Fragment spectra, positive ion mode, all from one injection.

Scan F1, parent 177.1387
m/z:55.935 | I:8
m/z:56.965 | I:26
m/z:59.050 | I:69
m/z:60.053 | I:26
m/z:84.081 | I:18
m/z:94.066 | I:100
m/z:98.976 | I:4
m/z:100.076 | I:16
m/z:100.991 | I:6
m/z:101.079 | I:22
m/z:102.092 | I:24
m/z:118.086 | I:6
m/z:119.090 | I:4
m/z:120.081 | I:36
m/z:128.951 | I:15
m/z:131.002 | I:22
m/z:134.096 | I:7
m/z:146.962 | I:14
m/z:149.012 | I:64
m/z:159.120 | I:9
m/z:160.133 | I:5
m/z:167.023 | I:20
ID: By mass alone: 120.081 C8H10N+, 94.066 C6H8N+, 84.081 C5H10N+. Often a marker: 120.081 (phenylalanine immonium), 84.081 (lysine or pipecolate immonium); isomers are possible. No confident formula. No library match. Retention time: 36 s.

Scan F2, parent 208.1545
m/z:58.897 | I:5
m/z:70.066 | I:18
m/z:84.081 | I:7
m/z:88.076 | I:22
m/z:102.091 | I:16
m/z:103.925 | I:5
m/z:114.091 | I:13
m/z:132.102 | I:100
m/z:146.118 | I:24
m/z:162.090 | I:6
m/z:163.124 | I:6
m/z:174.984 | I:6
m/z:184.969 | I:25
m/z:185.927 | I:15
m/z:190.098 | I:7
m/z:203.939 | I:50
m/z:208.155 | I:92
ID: C9H22NO4+; most likely C9H21NO4 as [M+H]+. No structure assigned. Retention time: 37 s.
Peaks:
- m/z 208.155 C9H22NO4+ precursor
- m/z 146.118 C7H16NO2+
- m/z 132.102 C6H14NO2+
- m/z 114.091 C6H12NO+
- m/z 102.091 C5H12NO+
- m/z 88.076 C4H10NO+
- m/z 84.081 C5H10N+
- m/z 70.066 C4H8N+

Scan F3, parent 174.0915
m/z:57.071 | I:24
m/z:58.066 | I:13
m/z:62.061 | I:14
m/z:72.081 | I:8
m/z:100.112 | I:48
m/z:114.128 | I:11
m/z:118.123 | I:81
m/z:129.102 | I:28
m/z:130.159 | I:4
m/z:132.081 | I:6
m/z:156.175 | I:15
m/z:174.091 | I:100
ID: Tentative composition C11H12NO+. This spectrum alone may not be enough to confirm it. Retention time: 41 s.

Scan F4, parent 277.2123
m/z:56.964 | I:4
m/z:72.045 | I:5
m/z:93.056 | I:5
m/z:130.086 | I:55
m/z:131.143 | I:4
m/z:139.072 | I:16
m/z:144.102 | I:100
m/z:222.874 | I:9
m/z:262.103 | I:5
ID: Tentative composition C13H29N2O4+. Retention time: 50 s.
Peaks:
- m/z 144.102 C7H14NO2+
- m/z 139.072 C3H11N2O4+
- m/z 131.143 C8H19O+
- m/z 130.086 C6H12NO2+
- m/z 72.045 C3H6NO+

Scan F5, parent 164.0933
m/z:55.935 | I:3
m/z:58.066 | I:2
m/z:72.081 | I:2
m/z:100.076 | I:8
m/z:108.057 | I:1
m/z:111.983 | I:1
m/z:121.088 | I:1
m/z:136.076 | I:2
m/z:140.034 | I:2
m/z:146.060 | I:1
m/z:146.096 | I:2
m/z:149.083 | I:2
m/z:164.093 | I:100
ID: Neutral losses: HNCO to 121.088. By mass alone: 136.076 C8H10NO+, 100.076 C5H10NO+, 72.081 C4H10N+. Often a marker: 136.076 (tyrosine immonium); isomers are possible. No confident formula. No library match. Retention time: 52 s.

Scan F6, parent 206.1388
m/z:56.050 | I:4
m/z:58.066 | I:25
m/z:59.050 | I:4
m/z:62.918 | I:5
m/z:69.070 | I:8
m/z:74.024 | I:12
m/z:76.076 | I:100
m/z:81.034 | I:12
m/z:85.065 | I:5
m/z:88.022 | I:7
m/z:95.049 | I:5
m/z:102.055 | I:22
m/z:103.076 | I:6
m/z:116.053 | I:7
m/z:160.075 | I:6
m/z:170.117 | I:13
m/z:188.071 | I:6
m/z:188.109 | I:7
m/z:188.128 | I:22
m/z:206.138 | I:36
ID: Likely Dexpanthenol, CC(C)(CO)C(O)C(=O)NCCCO (C9H19NO4, [M+H]+). Retention time: 79 s.
Ranked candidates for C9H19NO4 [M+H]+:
- Dexpanthenol, CC(C)(CO)C(O)C(=O)NCCCO: 0.87
- not listed: 0.13
Peaks:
- m/z 206.138 C9H20NO4+ precursor
- m/z 188.128 C9H18NO3+
- m/z 170.117 C9H16NO2+
- m/z 103.076 C5H11O2+ (piece *C(O)C(C)(C)CO)
- m/z 102.055 C4H8NO2+ (piece *C(=O)NCCCO)
- m/z 95.049 C6H7O+
- m/z 85.065 C5H9O+
- m/z 81.034 C5H5O+
- m/z 76.076 C3H10NO+
- m/z 74.024 C2H4NO2+
- m/z 69.070 C5H9+
- m/z 58.066 C3H8N+
- m/z 56.050 C3H6N+

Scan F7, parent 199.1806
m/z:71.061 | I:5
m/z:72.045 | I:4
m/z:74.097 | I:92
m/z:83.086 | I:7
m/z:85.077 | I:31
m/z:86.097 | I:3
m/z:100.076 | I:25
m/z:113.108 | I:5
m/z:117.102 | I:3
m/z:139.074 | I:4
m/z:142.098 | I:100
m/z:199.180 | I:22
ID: C11H23N2O+; most likely C11H22N2O as [M+H]+. No structure assigned. Retention time: 89 s.
Ranked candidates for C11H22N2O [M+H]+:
- 3-cyclohexyl-1,1-diethylurea, CCN(CC)C(=O)NC1CCCCC1: 0.48
- not listed: 0.52
Peaks:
- m/z 199.180 C11H23N2O+ precursor
- m/z 113.108 C6H13N2+
- m/z 100.076 C5H10NO+
- m/z 85.077 C4H9N2+
- m/z 83.086 C6H11+
- m/z 74.097 C4H12N+
- m/z 71.061 C3H7N2+

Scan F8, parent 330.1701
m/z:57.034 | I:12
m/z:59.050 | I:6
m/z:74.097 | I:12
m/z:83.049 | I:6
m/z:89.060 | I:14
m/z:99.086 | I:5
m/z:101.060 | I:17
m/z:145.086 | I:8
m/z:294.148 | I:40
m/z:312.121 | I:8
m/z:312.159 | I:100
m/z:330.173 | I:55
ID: Neutral losses: H2O to 312.159. By mass alone: 145.086 C7H13O3+, 101.060 C5H9O2+, 89.060 C4H9O2+, 83.049 C5H7O+, 74.097 C4H12N+. No confident formula. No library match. Retention time: 104 s.

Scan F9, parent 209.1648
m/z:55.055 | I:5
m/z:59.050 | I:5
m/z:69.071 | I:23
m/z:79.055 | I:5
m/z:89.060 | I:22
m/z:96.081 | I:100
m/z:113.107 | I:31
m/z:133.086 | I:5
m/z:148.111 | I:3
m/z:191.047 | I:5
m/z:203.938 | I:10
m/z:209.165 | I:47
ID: Tentative composition C12H21N2O+. Retention time: 112 s.
Peaks:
- m/z 209.165 C12H21N2O+ precursor
- m/z 113.107 C6H13N2+
- m/z 96.081 C6H10N+
- m/z 79.055 C6H7+
- m/z 69.071 C5H9+
- m/z 59.050 C3H7O+
- m/z 55.055 C4H7+

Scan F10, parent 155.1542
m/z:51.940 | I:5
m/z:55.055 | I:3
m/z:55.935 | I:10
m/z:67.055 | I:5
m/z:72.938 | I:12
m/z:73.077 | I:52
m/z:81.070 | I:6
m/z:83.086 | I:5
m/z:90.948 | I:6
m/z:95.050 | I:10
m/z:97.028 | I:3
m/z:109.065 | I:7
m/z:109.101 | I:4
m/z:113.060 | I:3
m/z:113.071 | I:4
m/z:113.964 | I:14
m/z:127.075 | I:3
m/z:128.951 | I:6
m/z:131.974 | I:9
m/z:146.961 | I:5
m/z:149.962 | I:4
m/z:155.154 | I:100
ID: Tentative composition C9H19N2+. Retention time: 113 s.

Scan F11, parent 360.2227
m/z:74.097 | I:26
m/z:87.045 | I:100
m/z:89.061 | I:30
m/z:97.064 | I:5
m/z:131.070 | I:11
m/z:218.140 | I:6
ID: By mass alone: 131.070 C6H11O3+, 87.045 C4H7O2+, 74.097 C4H12N+. No confident formula. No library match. Retention time: 137 s.

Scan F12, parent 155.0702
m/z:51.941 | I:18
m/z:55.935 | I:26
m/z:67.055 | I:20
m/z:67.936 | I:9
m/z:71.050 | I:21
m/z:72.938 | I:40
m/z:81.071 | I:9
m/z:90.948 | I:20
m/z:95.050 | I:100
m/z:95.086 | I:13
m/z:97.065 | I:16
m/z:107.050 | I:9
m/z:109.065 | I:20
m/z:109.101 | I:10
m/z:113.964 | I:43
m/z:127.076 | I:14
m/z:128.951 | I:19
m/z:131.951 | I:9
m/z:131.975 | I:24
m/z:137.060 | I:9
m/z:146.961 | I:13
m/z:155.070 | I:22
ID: C8H11O3+; most likely C8H10O3 as [M+H]+. No structure assigned. Retention time: 155 s.
Peaks:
- m/z 155.070 C8H11O3+ precursor
- m/z 137.060 C8H9O2+
- m/z 127.076 C7H11O2+
- m/z 109.065 C7H9O+
- m/z 107.050 C7H7O+
- m/z 97.065 C6H9O+
- m/z 95.050 C6H7O+
- m/z 81.071 C6H9+
- m/z 71.050 C4H7O+
- m/z 67.055 C5H7+

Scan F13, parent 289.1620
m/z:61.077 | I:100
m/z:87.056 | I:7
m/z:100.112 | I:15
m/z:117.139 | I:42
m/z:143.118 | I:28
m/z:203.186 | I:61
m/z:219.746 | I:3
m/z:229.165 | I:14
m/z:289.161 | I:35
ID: The ion is C12H26NaO6+. Another ion of the same compound would help confirm this. Some main peaks are unassigned, so the spectrum may be mixed. Retention time: 176 s.

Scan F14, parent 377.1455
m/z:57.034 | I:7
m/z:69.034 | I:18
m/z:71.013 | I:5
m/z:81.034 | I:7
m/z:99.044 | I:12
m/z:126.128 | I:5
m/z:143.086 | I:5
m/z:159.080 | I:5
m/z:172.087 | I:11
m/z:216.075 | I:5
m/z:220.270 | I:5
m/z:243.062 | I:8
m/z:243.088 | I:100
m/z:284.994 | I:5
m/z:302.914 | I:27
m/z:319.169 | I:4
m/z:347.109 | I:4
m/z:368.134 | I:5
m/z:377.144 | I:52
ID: Likely Riboflavin, Cc1cc2nc3c(=O)[nH]c(=O)nc-3n(CC(O)C(O)C(O)CO)c2cc1C (C17H20N4O6, [M+H]+). Retention time: 187 s.
Ranked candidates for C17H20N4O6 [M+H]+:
- Riboflavin, Cc1cc2nc3c(=O)[nH]c(=O)nc-3n(CC(O)C(O)C(O)CO)c2cc1C: 0.88
- not listed: 0.12
Peaks:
- m/z 377.144 C17H21N4O6+ precursor
- m/z 243.062 C9H11N2O6+
- m/z 172.087 C10H10N3+
- m/z 143.086 C11H11+
- m/z 126.128 C8H16N+
- m/z 99.044 C5H7O2+
- m/z 81.034 C5H5O+
- m/z 71.013 C3H3O2+
- m/z 69.034 C4H5O+
- m/z 57.034 C3H5O+

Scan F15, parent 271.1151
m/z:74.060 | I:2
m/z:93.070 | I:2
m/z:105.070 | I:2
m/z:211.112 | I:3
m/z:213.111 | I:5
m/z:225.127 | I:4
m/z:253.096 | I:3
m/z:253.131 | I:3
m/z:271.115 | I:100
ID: Tentative composition C11H20NaO6+. Another ion of the same compound would help confirm this. Retention time: 187 s.

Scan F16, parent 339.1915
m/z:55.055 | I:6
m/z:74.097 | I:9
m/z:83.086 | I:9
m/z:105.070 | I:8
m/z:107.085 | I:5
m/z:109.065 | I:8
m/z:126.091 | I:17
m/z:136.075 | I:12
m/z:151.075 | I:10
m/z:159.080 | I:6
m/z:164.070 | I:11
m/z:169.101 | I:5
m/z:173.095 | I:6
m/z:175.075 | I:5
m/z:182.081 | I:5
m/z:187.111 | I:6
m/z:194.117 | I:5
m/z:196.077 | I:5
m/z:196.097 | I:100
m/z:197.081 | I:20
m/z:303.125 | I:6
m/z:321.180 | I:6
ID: Tentative formulas, best first: C17H27N2O5+, score 0.88. The first would be C17H26N2O5 as [M+H]+. If C17H27N2O5+: fragment formulas: 197.081 C10H13O4+, 196.097 C10H14NO3+, 182.081 C9H12NO3+, 175.075 C11H11O2+, 169.101 C13H13+, 164.070 C9H10NO2+, 159.080 C11H11O+, 151.075 C9H11O2+, 136.075 C8H10NO+, 126.091 C7H12NO+, 109.065 C7H9O+, 107.085 C8H11+, 105.070 C8H9+, 83.086 C6H11+, 74.097 C4H12N+, 55.055 C4H7+. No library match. Retention time: 193 s.

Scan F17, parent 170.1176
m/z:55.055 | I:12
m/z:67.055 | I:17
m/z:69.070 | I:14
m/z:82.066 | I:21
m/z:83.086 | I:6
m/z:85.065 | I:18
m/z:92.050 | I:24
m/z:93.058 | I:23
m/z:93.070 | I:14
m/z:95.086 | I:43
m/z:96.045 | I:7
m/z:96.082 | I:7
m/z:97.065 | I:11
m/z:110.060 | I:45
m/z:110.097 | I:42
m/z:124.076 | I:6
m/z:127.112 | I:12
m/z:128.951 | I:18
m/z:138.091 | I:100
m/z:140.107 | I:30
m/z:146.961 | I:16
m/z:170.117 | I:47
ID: C9H16NO2+; most likely C9H15NO2 as [M+H]+. No structure assigned. Retention time: 197 s.
Peaks:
- m/z 170.117 C9H16NO2+ precursor
- m/z 140.107 C8H14NO+
- m/z 138.091 C8H12NO+
- m/z 127.112 C8H15O+
- m/z 124.076 C7H10NO+
- m/z 110.097 C7H12N+
- m/z 110.060 C6H8NO+
- m/z 97.065 C6H9O+
- m/z 96.082 C6H10N+
- m/z 96.045 C5H6NO+
- m/z 95.086 C7H11+
- m/z 93.070 C7H9+
- m/z 93.058 C6H7N+•
- m/z 92.050 C6H6N+
- m/z 85.065 C5H9O+
- m/z 83.086 C6H11+
- m/z 82.066 C5H8N+
- m/z 69.070 C5H9+
- m/z 67.055 C5H7+
- m/z 55.055 C4H7+

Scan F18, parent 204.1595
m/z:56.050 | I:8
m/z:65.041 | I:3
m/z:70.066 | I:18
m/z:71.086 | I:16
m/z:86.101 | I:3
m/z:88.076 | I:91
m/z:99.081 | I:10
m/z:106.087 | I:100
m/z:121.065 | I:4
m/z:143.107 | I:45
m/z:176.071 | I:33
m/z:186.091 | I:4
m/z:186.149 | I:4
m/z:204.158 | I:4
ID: Likely N,N-bis(2-hydroxyethyl)hexanamide, CCCCCC(=O)N(CCO)CCO (C10H21NO3, [M+H]+). Retention time: 212 s.
Ranked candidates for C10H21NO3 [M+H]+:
- N,N-bis(2-hydroxyethyl)hexanamide, CCCCCC(=O)N(CCO)CCO: 0.71
- not listed: 0.29
Peaks:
- m/z 204.158 C10H22NO3+ precursor
- m/z 186.149 C10H20NO2+
- m/z 143.107 C8H15O2+
- m/z 106.087 C4H12NO2+ (piece *N(CCO)CCO)
- m/z 99.081 C6H11O+ (piece *C(=O)CCCCC)
- m/z 88.076 C4H10NO+
- m/z 71.086 C5H11+ (piece *CCCCC)
- m/z 70.066 C4H8N+
- m/z 56.050 C3H6N+

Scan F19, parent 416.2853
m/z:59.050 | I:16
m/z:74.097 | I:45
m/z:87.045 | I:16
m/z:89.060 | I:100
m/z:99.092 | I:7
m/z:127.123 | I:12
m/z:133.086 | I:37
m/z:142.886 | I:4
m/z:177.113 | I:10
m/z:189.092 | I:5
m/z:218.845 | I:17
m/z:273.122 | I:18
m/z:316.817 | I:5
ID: Tentative composition C18H42NO9+. Retention time: 223 s.
Peaks:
- m/z 189.092 C12H13O2+
- m/z 177.113 C8H17O4+
- m/z 133.086 C6H13O3+
- m/z 89.060 C4H9O2+
- m/z 87.045 C4H7O2+
- m/z 59.050 C3H7O+

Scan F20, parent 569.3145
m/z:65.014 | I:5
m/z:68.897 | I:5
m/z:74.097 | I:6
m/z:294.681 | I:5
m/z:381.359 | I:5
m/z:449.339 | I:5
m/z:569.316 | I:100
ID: The ion is C24H50NaO13+. Another ion of the same compound would help confirm this. Retention time: 224 s.

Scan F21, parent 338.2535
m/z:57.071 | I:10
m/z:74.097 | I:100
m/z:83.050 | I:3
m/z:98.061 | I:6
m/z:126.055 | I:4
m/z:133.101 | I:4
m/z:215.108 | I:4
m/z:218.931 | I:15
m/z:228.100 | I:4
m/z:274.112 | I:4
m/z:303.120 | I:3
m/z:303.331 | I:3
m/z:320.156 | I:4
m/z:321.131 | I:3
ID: Tentative composition C16H36NO6+. Retention time: 225 s.
Peaks:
- m/z 98.061 C5H8NO+
- m/z 74.097 C4H12N+
- m/z 57.071 C4H9+

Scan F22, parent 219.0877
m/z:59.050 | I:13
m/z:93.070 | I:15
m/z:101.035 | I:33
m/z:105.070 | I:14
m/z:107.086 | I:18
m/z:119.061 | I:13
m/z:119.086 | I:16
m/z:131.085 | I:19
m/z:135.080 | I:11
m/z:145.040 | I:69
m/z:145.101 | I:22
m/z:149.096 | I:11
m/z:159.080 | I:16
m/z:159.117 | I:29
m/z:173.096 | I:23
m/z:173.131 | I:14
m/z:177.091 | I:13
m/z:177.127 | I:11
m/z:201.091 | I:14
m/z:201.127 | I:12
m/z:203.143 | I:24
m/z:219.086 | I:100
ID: C10H11N4O2+; most likely C10H10N4O2 as [M+H]+. No structure assigned. Retention time: 226 s.
Ranked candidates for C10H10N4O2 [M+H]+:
- COc1nc(Nc2ccccc2)[nH]c(=O)n1 (in silico): 0.10
- 4-methoxy-6-phenoxy-1,3,5-triazin-2-amine, COc1nc(N)nc(Oc2ccccc2)n1: 0.04
- not listed: 0.86
Peaks:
- m/z 219.086 C10H11N4O2+ precursor
- m/z 177.091 C9H11N3O+•
- m/z 159.080 C9H9N3+•
- m/z 145.040 C8H5N2O+
- m/z 119.061 C7H7N2+
- m/z 107.086 C8H11+
- m/z 105.070 C8H9+
- m/z 101.035 C3H5N2O2+
- m/z 93.070 C7H9+
- m/z 59.050 C3H7O+

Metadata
Source given for the study: environmental samples
Instrument: Q Exactive HF
Preparation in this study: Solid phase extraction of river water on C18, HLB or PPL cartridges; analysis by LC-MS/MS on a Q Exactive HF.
Extract: PPL solid phase extraction
Material: river water dissolved organic matter
Study: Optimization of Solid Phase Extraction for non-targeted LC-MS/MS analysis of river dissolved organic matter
Keywords: DOM, River, Non-targeted metabolomics, SPE, LC-MS/MS
MassIVE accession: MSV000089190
